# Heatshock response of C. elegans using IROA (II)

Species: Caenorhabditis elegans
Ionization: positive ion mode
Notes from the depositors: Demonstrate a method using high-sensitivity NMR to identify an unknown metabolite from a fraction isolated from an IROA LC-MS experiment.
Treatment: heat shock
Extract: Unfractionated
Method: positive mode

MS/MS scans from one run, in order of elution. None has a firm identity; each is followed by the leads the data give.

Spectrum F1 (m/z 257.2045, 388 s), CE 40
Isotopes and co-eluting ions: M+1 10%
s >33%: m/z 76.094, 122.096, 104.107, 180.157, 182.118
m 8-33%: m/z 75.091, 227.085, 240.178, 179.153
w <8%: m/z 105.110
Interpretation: No formula scored well. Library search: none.

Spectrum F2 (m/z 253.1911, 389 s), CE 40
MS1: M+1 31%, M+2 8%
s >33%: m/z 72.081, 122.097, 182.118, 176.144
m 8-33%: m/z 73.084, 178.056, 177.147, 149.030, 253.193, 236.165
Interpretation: Candidate ion formulas, none certain: C14H25N2O2+ 0.72. If C14H25N2O2+: peaks explained: 236.165 C14H22NO2+, 182.118 C10H16NO2+, 176.144 C12H18N+, 122.097 C8H12N+, 72.081 C4H10N+. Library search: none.

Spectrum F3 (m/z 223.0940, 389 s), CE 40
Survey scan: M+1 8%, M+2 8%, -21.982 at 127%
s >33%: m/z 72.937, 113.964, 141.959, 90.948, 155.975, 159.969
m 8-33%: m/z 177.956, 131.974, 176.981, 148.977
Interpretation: Tentative composition C10H16NaO4+. The call may need more than this one scan. Much of the strong signal is not assigned to this ion.

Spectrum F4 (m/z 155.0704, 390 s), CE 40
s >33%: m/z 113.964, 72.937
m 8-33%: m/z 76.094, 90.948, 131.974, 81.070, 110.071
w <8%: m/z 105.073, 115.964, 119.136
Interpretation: Ion formula C8H11O3+; adduct and structure open. Much of the strong signal is not assigned to this ion. The spectrum may be mixed.

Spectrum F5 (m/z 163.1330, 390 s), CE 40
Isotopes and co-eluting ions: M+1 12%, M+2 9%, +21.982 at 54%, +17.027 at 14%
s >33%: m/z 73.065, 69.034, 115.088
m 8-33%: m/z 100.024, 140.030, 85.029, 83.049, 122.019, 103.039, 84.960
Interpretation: Tentative composition C8H19O3+.

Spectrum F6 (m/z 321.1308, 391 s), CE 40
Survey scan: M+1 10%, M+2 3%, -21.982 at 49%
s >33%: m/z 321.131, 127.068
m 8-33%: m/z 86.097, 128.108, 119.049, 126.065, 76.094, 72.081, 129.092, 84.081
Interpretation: Low-mass fragments fit 119.049 C8H7O+, 86.097 C5H12N+, 84.081 C5H10N+, 72.081 C4H10N+. Possible markers: 86.097 (leucine or isoleucine immonium), 84.081 (lysine or pipecolate immonium). No formula scored well. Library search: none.

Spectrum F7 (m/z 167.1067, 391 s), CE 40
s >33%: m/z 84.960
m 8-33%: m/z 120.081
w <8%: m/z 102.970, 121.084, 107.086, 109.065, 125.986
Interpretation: Tentative composition C10H15O2+. The call may need more than this one scan. Much of the strong signal is not assigned to this ion. The spectrum may be mixed.

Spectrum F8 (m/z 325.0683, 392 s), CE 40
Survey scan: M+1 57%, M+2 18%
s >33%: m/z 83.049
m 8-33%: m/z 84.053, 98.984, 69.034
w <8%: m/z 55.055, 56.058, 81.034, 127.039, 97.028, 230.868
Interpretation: Low-mass fragments fit 83.049 C5H7O+, 69.034 C4H5O+, 55.055 C4H7+. No formula scored well. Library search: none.
